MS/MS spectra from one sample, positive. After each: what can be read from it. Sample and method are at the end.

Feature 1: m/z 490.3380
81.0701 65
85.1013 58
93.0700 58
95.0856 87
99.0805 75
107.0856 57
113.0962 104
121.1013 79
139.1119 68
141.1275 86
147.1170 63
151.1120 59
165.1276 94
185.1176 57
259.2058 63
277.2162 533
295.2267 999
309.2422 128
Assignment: Ranked ion formulas (unconfirmed): C25H48NO8+, score 0.65. If C25H48NO8+: peaks explained: 309.2422 C19H33O3+, 295.2267 C18H31O3+, 259.2058 C18H27O+, 185.1176 C10H17O3+, 165.1276 C11H17O+, 151.1120 C10H15O+, 147.1170 C11H15+, 141.1275 C9H17O+, 139.1119 C9H15O+, 121.1013 C9H13+, 113.0962 C7H13O+, 107.0856 C8H11+, 99.0805 C6H11O+, 95.0856 C7H11+, 93.0700 C7H9+, 85.1013 C6H13+, 81.0701 C6H9+. Retention 600 s.

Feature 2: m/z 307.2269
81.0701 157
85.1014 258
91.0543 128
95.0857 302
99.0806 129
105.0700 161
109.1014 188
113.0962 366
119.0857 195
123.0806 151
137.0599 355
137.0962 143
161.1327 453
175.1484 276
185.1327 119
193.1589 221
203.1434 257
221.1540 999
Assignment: Tentative composition C19H31O3+. Retention 592 s.
Annotated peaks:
m/z 81.0701 C6H9+
m/z 85.1014 C6H13+
m/z 91.0543 C7H7+
m/z 95.0857 C7H11+
m/z 99.0806 C6H11O+
m/z 105.0700 C8H9+
m/z 109.1014 C8H13+
m/z 113.0962 C7H13O+
m/z 119.0857 C9H11+
m/z 123.0806 C8H11O+
m/z 137.0599 C8H9O2+
m/z 137.0962 C9H13O+
m/z 161.1327 C12H17+
m/z 175.1484 C13H19+
m/z 193.1589 C13H21O+
m/z 203.1434 C14H19O+
m/z 221.1540 C14H21O2+

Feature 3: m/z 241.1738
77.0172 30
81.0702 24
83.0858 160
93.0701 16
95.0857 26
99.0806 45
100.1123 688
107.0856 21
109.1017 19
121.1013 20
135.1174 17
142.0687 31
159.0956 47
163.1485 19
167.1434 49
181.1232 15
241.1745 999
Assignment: Tentatively N,N'-Dicyclohexylthiourea, S=C(NC1CCCCC1)NC1CCCCC1 or a related isomer (C13H24N2S, [M+H]+). Retention 584 s.
Ranked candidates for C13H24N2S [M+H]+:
N,N'-Dicyclohexylthiourea, S=C(NC1CCCCC1)NC1CCCCC1: 0.41
something else: 0.59
Annotated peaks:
m/z 83.0858 C6H11+
m/z 100.1123 C6H14N+
m/z 142.0687 C7H12NS+
m/z 159.0956 C7H15N2S+
m/z 241.1745 precursor

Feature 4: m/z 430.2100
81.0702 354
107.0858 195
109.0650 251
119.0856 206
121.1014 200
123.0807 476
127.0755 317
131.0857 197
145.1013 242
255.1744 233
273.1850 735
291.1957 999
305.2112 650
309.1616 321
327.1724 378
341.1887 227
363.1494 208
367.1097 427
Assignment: By mass alone: 145.1013 C11H13+, 131.0857 C10H11+, 127.0755 C7H11O2+, 123.0807 C8H11O+, 121.1014 C9H13+, 119.0856 C9H11+, 109.0650 C7H9O+, 107.0858 C8H11+, 81.0702 C6H9+. Retention 596 s.

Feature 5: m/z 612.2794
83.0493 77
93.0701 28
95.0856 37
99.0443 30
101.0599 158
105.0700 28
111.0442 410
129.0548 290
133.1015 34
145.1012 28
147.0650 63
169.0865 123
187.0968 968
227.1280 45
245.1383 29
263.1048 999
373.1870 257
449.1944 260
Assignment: By mass alone: 169.0865 C9H13O3+, 129.0548 C6H9O3+, 111.0442 C6H7O2+, 101.0599 C5H9O2+, 83.0493 C5H7O+. Ranked ion formulas (unconfirmed): C26H47NO13P+, score 0.21. Retention 595 s.

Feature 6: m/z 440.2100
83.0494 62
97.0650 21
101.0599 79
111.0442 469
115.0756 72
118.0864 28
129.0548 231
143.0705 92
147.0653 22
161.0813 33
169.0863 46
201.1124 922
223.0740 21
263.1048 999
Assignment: By mass alone: 143.0705 C7H11O3+, 129.0548 C6H9O3+, 115.0756 C6H11O2+, 111.0442 C6H7O2+, 101.0599 C5H9O2+, 83.0494 C5H7O+. Retention 600 s.

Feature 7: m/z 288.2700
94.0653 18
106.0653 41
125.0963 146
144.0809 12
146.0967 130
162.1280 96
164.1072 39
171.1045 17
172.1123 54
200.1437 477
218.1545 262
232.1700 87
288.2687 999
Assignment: By mass alone: 162.1280 C11H16N+, 146.0967 C10H12N+, 106.0653 C7H8N+. Retention 586 s.

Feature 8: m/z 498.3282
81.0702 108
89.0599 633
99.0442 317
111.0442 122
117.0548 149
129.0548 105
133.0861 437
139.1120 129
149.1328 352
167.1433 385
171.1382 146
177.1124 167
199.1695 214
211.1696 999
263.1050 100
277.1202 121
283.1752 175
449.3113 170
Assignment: Ion C23H48NO10+, likely [M+NH4]+ of C23H44O10; structure open. This scan alone may not settle the call. Retention 582 s.
Annotated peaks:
m/z 81.0702 C6H9+
m/z 89.0599 C4H9O2+
m/z 99.0442 C5H7O2+
m/z 111.0442 C6H7O2+
m/z 117.0548 C5H9O3+
m/z 129.0548 C6H9O3+
m/z 133.0861 C6H13O3+
m/z 139.1120 C9H15O+
m/z 149.1328 C11H17+
m/z 167.1433 C11H19O+
m/z 171.1382 C10H19O2+
m/z 177.1124 C8H17O4+
m/z 199.1695 C12H23O2+
m/z 211.1696 C13H23O2+
m/z 283.1752 C12H27O7+

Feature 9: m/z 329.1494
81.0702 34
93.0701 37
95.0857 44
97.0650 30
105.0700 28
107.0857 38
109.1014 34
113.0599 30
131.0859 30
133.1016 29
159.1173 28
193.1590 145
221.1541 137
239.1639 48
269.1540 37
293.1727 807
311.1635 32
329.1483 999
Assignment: Mass differences fit HCl to 293.1727. By mass alone: 95.0857 C7H11+. Retention 591 s.

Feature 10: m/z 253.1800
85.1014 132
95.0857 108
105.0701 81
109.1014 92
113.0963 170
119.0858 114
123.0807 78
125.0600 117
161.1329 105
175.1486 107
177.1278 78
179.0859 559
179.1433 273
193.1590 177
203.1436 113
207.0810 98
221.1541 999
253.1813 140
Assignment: Ion C15H25O3+, likely [M+H]+ of C15H24O3; structure open. Retention 593 s.
Annotated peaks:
m/z 85.1014 C6H13+
m/z 95.0857 C7H11+
m/z 105.0701 C8H9+
m/z 109.1014 C8H13+
m/z 113.0963 C7H13O+
m/z 119.0858 C9H11+
m/z 123.0807 C8H11O+
m/z 125.0600 C7H9O2+
m/z 161.1329 C12H17+
m/z 175.1486 C13H19+
m/z 177.1278 C12H17O+
m/z 179.1433 C12H19O+
m/z 193.1590 C13H21O+
m/z 203.1436 C14H19O+
m/z 221.1541 C14H21O2+
m/z 253.1813 precursor

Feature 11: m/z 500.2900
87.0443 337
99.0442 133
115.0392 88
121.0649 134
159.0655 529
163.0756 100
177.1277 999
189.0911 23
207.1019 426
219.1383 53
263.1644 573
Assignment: By mass alone: 159.0655 C7H11O4+, 121.0649 C8H9O+, 115.0392 C5H7O3+, 99.0442 C5H7O2+, 87.0443 C4H7O2+. Retention 596 s.

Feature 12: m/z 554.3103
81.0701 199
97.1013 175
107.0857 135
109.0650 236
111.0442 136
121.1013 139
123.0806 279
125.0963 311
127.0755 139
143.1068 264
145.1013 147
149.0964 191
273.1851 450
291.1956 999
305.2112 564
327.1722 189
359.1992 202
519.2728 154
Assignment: Tentative composition C26H49ClNO9+. Retention 595 s.
Annotated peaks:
m/z 81.0701 C6H9+
m/z 97.1013 C7H13+
m/z 107.0857 C8H11+
m/z 109.0650 C7H9O+
m/z 111.0442 C6H7O2+
m/z 121.1013 C9H13+
m/z 123.0806 C8H11O+
m/z 125.0963 C8H13O+
m/z 127.0755 C7H11O2+
m/z 143.1068 C8H15O2+
m/z 145.1013 C11H13+
m/z 149.0964 C10H13O+
m/z 273.1851 C18H25O2+
m/z 291.1956 C18H27O3+
m/z 359.1992 C19H32ClO4+
m/z 519.2728 C26H44ClO8+

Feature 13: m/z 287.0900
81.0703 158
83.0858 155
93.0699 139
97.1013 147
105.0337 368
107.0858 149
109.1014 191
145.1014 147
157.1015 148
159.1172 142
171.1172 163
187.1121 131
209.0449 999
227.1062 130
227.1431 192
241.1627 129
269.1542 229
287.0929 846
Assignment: By mass alone: 159.1172 C12H15+, 157.1015 C12H13+, 145.1014 C11H13+, 109.1014 C8H13+, 107.0858 C8H11+, 97.1013 C7H13+, 93.0699 C7H9+, 83.0858 C6H11+, 81.0703 C6H9+. Retention 582 s.

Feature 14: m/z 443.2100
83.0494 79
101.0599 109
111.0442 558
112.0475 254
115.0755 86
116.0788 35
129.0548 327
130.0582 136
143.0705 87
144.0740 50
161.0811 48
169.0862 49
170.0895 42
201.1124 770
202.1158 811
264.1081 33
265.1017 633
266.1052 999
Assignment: By mass alone: 143.0705 C7H11O3+, 129.0548 C6H9O3+, 115.0755 C6H11O2+, 111.0442 C6H7O2+, 101.0599 C5H9O2+, 83.0494 C5H7O+. Retention 599 s.

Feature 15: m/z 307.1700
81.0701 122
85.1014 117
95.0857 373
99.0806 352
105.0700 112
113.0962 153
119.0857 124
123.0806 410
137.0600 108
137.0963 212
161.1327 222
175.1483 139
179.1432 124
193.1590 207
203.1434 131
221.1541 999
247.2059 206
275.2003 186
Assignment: Ranked ion formulas (unconfirmed): C21H23O2+, score 0.56. If C21H23O2+: main product ions: 203.1434 C14H19O+, 175.1483 C13H19+, 161.1327 C12H17+, 137.0963 C9H13O+, 137.0600 C8H9O2+, 123.0806 C8H11O+, 119.0857 C9H11+, 113.0962 C7H13O+, 105.0700 C8H9+, 99.0806 C6H11O+, 95.0857 C7H11+, 85.1014 C6H13+, 81.0701 C6H9+. Retention 591 s.

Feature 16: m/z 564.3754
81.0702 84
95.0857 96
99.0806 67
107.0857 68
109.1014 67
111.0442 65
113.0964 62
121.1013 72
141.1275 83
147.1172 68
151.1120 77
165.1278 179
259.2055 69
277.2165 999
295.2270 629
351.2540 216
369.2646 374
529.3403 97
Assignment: Ion C28H54NO10+, likely [M+NH4]+ of C28H50O10; structure open. Retention 582 s.
Annotated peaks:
m/z 81.0702 C6H9+
m/z 95.0857 C7H11+
m/z 99.0806 C6H11O+
m/z 107.0857 C8H11+
m/z 109.1014 C8H13+
m/z 111.0442 C6H7O2+
m/z 113.0964 C7H13O+
m/z 121.1013 C9H13+
m/z 141.1275 C9H17O+
m/z 147.1172 C11H15+
m/z 151.1120 C10H15O+
m/z 165.1278 C11H17O+
m/z 259.2055 C18H27O+
m/z 277.2165 C18H29O2+
m/z 295.2270 C18H31O3+
m/z 369.2646 C21H37O5+

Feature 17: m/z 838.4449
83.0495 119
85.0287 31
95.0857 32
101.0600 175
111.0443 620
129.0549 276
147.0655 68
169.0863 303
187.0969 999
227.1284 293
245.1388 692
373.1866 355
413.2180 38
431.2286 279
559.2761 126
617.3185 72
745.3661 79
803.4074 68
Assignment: Ion C39H68NO18+, likely [M+NH4]+ of C39H64O18; structure open. Retention 587 s.
Annotated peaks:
m/z 83.0495 C5H7O+
m/z 101.0600 C5H9O2+
m/z 111.0443 C6H7O2+
m/z 129.0549 C6H9O3+
m/z 147.0655 C6H11O4+
m/z 169.0863 C9H13O3+
m/z 187.0969 C9H15O4+
m/z 227.1284 C12H19O4+
m/z 245.1388 C12H21O5+
m/z 373.1866 C18H29O8+
m/z 431.2286 C21H35O9+
m/z 559.2761 C27H43O12+
m/z 617.3185 C30H49O13+
m/z 745.3661 C36H57O16+
m/z 803.4074 C39H63O17+

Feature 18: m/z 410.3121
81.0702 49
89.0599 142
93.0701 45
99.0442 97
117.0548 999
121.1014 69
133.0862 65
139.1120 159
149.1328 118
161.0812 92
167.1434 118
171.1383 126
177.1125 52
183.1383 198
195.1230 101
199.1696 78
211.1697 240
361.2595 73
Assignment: Tentative composition C20H44NO7+. Retention 582 s.
Annotated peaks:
m/z 81.0702 C6H9+
m/z 89.0599 C4H9O2+
m/z 93.0701 C7H9+
m/z 99.0442 C5H7O2+
m/z 117.0548 C5H9O3+
m/z 121.1014 C9H13+
m/z 133.0862 C6H13O3+
m/z 139.1120 C9H15O+
m/z 149.1328 C11H17+
m/z 161.0812 C7H13O4+
m/z 167.1434 C11H19O+
m/z 171.1383 C10H19O2+
m/z 177.1125 C8H17O4+
m/z 183.1383 C11H19O2+
m/z 195.1230 C8H19O5+
m/z 199.1696 C12H23O2+
m/z 211.1697 C13H23O2+
m/z 361.2595 C19H37O6+

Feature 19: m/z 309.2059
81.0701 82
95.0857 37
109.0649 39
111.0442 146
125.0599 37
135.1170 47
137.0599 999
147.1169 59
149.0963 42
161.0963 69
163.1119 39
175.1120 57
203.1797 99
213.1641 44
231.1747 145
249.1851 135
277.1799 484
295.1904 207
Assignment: Ion C18H29O4+, likely [M+H]+ of C18H28O4; structure open. Retention 600 s.
Annotated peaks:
m/z 81.0701 C6H9+
m/z 111.0442 C6H7O2+
m/z 135.1170 C10H15+
m/z 137.0599 C8H9O2+
m/z 147.1169 C11H15+
m/z 149.0963 C10H13O+
m/z 161.0963 C11H13O+
m/z 175.1120 C12H15O+
m/z 203.1797 C15H23+
m/z 213.1641 C16H21+
m/z 231.1747 C16H23O+
m/z 249.1851 C16H25O2+
m/z 277.1799 C17H25O3+
m/z 295.1904 C17H27O4+

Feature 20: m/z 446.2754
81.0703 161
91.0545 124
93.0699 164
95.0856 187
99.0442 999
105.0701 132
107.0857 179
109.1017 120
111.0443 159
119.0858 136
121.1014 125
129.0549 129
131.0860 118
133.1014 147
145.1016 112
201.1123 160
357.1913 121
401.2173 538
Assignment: Ion C22H40NO8+, likely [M+NH4]+ of C22H36O8; structure open. Retention 585 s.
Annotated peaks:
m/z 81.0703 C6H9+
m/z 91.0545 C7H7+
m/z 93.0699 C7H9+
m/z 95.0856 C7H11+
m/z 99.0442 C5H7O2+
m/z 105.0701 C8H9+
m/z 107.0857 C8H11+
m/z 109.1017 C8H13+
m/z 111.0443 C6H7O2+
m/z 119.0858 C9H11+
m/z 121.1014 C9H13+
m/z 129.0549 C6H9O3+
m/z 131.0860 C10H11+
m/z 133.1014 C10H13+
m/z 145.1016 C11H13+
m/z 201.1123 C10H17O4+
m/z 357.1913 C18H29O7+
m/z 401.2173 C20H33O8+

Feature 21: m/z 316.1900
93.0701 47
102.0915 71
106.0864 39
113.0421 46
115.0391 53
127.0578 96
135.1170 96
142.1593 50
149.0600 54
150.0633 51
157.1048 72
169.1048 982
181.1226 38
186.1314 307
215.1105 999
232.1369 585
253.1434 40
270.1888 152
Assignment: By mass alone: 135.1170 C10H15+, 115.0391 C5H7O3+, 102.0915 C5H12NO+. Retention 594 s.

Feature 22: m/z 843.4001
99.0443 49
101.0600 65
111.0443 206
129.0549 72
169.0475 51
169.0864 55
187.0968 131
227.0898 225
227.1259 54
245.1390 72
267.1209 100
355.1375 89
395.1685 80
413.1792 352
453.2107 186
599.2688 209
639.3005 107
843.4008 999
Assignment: Tentative composition C39H64NaO18+. Retention 587 s.
Annotated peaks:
m/z 99.0443 C5H7O2+
m/z 101.0600 C5H9O2+
m/z 111.0443 C6H7O2+
m/z 129.0549 C6H9O3+
m/z 169.0475 C6H10NaO4+
m/z 169.0864 C9H13O3+
m/z 187.0968 C9H15O4+
m/z 227.0898 C9H16NaO5+
m/z 227.1259 C10H20NaO4+
m/z 245.1390 C12H21O5+
m/z 267.1209 C12H20NaO5+
m/z 355.1375 C15H24NaO8+
m/z 395.1685 C18H28NaO8+
m/z 413.1792 C18H30NaO9+
m/z 453.2107 C21H34NaO9+
m/z 843.4008 precursor

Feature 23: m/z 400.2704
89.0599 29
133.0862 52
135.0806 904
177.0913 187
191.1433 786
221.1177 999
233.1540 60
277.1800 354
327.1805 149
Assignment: Ion C21H38NO6+, likely [M+NH4]+ of C21H34O6; structure open. Retention 589 s.
Ranked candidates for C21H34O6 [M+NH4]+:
Cc1c(CCC(=O)OCCOCCOCCO)cc(C(C)(C)C)c(O)c1C (in silico): 0.10
something else: 0.90
Annotated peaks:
m/z 135.0806 C9H11O+
m/z 177.0913 C11H13O2+
m/z 191.1433 C13H19O+
m/z 327.1805 C17H27O6+

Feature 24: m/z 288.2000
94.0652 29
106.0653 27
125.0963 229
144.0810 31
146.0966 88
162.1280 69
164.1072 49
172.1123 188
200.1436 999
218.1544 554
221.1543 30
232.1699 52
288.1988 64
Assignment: By mass alone: 125.0963 C8H13O+. Retention 585 s.

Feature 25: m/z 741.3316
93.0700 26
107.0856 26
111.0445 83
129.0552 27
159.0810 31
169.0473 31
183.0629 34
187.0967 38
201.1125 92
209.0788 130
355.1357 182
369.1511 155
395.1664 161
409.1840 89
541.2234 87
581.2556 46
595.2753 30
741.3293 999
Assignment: Ion C34H54NaO16+, likely [M+Na]+ of C34H54O16; structure open. This ion alone may not settle the call. Retention 597 s.
Annotated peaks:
m/z 93.0700 C7H9+
m/z 107.0856 C8H11+
m/z 111.0445 C6H7O2+
m/z 129.0552 C6H9O3+
m/z 159.0810 C11H11O+
m/z 169.0473 C6H10NaO4+
m/z 183.0629 C7H12NaO4+
m/z 187.0967 C9H15O4+
m/z 201.1125 C10H17O4+
m/z 209.0788 C9H14NaO4+
m/z 355.1357 C15H24NaO8+
m/z 409.1840 C19H30NaO8+
m/z 595.2753 C30H43O12+
m/z 741.3293 precursor

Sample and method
Source given for the study: environmental samples
Acquired on: Q Exactive
Study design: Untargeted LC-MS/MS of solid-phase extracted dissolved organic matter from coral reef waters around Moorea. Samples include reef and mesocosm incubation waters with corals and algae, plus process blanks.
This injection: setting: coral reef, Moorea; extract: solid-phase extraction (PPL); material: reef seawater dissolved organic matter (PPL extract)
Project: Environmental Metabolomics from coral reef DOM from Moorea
